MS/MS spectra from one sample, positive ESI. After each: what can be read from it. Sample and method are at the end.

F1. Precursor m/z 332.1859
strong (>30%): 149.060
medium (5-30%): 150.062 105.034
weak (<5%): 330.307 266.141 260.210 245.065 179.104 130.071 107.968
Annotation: Tentative composition C19H26NO4+. A better scan would help confirm this. RT = 9.5 min

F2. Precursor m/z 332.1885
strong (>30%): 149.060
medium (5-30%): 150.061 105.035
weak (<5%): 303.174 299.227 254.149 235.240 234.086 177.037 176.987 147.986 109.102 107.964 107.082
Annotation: Tentative composition C19H26NO4+. A better scan would help confirm this. RT = 7.5 min

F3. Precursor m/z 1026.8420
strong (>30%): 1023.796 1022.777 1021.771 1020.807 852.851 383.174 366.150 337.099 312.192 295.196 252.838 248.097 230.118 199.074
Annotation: Tentative composition C67H112NO6+. A better scan would help confirm this. RT = 8.3 min

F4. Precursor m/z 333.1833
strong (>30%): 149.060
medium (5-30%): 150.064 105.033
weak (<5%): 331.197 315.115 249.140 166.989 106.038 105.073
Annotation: Ion C18H25N2O4+, likely [M+H]+ of C18H24N2O4; structure open. RT = 9.0 min

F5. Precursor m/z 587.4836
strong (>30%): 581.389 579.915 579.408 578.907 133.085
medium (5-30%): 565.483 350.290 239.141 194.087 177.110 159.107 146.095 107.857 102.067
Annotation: Tentative composition C34H67O7+. A better scan would help confirm this. RT = 7.1 min

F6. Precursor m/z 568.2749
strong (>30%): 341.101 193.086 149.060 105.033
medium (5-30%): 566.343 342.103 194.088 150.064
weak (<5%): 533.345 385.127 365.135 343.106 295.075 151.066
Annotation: Main product ions: 193.086 C11H13O3+, 149.060 C9H9O2+. Tentative composition C28H42NO11+. RT = 6.0 min

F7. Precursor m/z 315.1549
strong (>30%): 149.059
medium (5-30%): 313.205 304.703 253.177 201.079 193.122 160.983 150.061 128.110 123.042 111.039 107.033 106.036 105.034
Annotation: Peaks explained: 149.059 C9H9O2+, 105.034 C7H5O+. Tentative composition C17H24NaO4+. RT = 7.5 min.
Possible structures for C17H24O4 [M+Na]+ (probability): 0.19 2-octanoyloxyethyl benzoate, CCCCCCCC(=O)OCCOC(=O)c1ccccc1; 0.05 2-(2-ethylhexanoyloxy)ethyl benzoate, CCCCC(CC)C(=O)OCCOC(=O)c1ccccc1; 0.76 none of these

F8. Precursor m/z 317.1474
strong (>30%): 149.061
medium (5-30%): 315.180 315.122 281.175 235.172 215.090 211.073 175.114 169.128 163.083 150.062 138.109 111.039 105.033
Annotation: Ion C17H21N2O4+, likely [M+H]+ of C17H20N2O4; structure open. A better scan would help confirm this. RT = 3.6 min

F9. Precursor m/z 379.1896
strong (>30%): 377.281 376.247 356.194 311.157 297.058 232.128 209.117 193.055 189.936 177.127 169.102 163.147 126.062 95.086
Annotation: Ion formula C22H28NaO4+; adduct and structure open. Another ion of the same compound would help confirm this. RT = 6.4 min

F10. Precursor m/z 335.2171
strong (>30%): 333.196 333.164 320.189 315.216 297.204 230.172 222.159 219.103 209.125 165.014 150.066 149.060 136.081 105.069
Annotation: Tentative composition C18H32NaO4+. Another ion of the same compound would help confirm this. RT = 3.7 min

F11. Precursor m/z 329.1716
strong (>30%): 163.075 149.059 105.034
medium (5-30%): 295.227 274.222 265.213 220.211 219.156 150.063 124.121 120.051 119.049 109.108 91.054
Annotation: Tentative composition C20H25O4+. A better scan would help confirm this. RT = 5.7 min

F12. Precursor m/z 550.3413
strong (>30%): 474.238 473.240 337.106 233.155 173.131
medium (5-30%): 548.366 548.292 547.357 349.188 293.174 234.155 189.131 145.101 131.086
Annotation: Tentative composition C23H52NO13+. This spectrum alone may not be enough to confirm it. RT = 5.1 min

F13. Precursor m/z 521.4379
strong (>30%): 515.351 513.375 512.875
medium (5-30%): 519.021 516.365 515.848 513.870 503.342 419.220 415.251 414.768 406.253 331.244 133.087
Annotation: Tentative composition C29H61O7+. RT = 7.1 min

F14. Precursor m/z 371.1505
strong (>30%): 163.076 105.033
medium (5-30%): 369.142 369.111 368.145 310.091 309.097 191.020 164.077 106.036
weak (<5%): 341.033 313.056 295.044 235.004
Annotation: Tentative composition C21H23O6+. A better scan would help confirm this. RT = 6.1 min

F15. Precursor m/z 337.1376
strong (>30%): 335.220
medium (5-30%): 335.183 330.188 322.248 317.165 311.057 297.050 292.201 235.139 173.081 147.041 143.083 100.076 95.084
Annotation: Tentative composition C19H22NaO4+. Another ion of the same compound would help confirm this. RT = 4.3 min

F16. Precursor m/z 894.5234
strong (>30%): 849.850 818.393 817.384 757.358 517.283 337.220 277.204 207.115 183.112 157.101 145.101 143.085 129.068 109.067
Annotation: Tentative composition C47H76NO15+. RT = 5.7 min.
Possible structures for C47H75NO15 [M+H]+ (probability): 0.32 CC1C=CC=CC=CC=CC=CC=CC=CC(OC2OC(C)C(O)C(N)C2O)CC2OC(O)(CC(O)C(O)CCC(O)CC(O)CC(O)CC(=O)OC(C)C(C)C1O)CC(O)C2C; 0.04 CC1C=CC=CC=CC=CC=CC=CC=CC(OC2OC(C)C(O)C(N)C2O)CC2OC(O)(CC(O)CC(O)C(O)CCC(O)CC(O)CC(=O)OC(C)C(C)C1O)CC(O)C2C; 0.04 CC1C=CC=CC=CC=CC=CC=CC=CC(OC2OC(C)C(O)C(N)C2O)CC2OC(O)(CC(O)CC(O)CC(O)CC(O)CC(O)CC(=O)OC(C)C(C)C1O)CC(O)C2C; 0.60 none of these

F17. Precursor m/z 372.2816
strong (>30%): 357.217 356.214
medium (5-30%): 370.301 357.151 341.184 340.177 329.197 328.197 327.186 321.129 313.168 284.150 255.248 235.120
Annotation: Tentative composition C19H38N3O4+. A better scan would help confirm this. Some main peaks are unassigned, so the spectrum may be mixed. RT = 5.1 min

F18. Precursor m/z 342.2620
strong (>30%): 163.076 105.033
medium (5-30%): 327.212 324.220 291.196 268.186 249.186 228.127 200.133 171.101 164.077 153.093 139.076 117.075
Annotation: Tentative composition C19H36NO4+. A better scan would help confirm this. RT = 4.4 min

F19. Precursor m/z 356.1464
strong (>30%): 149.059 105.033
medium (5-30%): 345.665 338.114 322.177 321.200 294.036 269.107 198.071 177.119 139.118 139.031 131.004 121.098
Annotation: Tentative composition C20H22NO5+. A better scan would help confirm this. RT = 5.4 min

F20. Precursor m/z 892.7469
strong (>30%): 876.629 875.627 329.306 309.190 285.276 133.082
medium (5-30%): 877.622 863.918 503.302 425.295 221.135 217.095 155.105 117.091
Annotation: Tentative composition C57H98NO6+. A better scan would help confirm this. RT = 7.2 min

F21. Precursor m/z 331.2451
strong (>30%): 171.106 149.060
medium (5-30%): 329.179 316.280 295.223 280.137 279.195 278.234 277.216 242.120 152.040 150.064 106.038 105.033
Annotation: [M+H]+ of C18H34O5; best candidate, uncertain: 9-(9-hydroxynonoxy)-9-oxononanoic acid, O=C(O)CCCCCCCC(=O)OCCCCCCCCCO. A better scan would help confirm this. RT = 4.7 min.
Possible structures for C18H34O5 [M+H]+ (probability): 0.55 9-(9-hydroxynonoxy)-9-oxononanoic acid, O=C(O)CCCCCCCC(=O)OCCCCCCCCCO; 0.45 none of these

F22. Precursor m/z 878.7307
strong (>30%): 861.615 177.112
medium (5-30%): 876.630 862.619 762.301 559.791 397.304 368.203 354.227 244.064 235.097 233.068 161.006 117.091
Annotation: Tentative composition C56H96NO6+. A better scan would help confirm this. RT = 6.5 min

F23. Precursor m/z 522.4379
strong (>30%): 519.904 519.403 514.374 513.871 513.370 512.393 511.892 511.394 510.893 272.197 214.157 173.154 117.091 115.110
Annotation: Tentative composition C28H60NO7+. A better scan would help confirm this. RT = 8.3 min

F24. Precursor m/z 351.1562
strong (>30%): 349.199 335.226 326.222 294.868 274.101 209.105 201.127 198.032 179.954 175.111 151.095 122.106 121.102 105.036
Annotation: Tentative composition C20H24NaO4+. Another ion of the same compound would help confirm this. RT = 5.7 min

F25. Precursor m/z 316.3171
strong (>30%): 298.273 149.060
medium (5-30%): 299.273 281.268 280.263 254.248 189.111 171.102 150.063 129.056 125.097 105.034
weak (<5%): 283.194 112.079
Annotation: Tentative composition C19H42NO2+. A better scan would help confirm this. RT = 4.9 min

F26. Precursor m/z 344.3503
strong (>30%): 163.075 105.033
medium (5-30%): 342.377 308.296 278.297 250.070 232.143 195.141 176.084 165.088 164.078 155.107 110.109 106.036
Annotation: Tentative composition C21H46NO2+. A better scan would help confirm this. RT = 5.2 min

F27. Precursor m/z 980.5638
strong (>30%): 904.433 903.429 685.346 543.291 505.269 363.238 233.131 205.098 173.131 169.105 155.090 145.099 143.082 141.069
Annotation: Tentative composition C51H82NO17+. A better scan would help confirm this. RT = 5.9 min.
Possible structures for C51H81NO17 [M+H]+ (probability): 0.24 CCCCOC(=O)C1C(O)CC2(O)CC(O)CC(O)C(O)CCC(O)CC(O)CC(=O)OC(C)C(C)C(O)C(C)C=CC=CC=CC=CC=CC=CC=CC(OC3OC(C)C(O)C(N)C3O)CC1O2; 0.06 CCCCOC(=O)C1C(O)CC2OC1CC(OC1OC(C)C(O)C(N)C1O)C=CC=CC=CC=CC=CC=CC=CC(C)C(O)C(C)C(C)OC(=O)CC(O)CC(O)CCC(O)C(O)CC(O)C2O; 0.70 none of these

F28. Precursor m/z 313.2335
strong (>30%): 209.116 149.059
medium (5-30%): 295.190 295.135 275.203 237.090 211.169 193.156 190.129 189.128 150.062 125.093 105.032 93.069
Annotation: Tentative composition C18H33O4+. A better scan would help confirm this. RT = 3.8 min

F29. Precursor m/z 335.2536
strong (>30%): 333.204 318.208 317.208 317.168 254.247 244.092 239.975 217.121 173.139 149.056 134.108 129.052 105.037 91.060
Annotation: Tentative composition C19H36NaO3+. Another ion of the same compound would help confirm this. RT = 4.8 min

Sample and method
Organism or sample type: Homo sapiens
Mass spectrometer: maXis
Preparation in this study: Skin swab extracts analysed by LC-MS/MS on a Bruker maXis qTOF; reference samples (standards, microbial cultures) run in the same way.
Run details: material: skin swab
Study: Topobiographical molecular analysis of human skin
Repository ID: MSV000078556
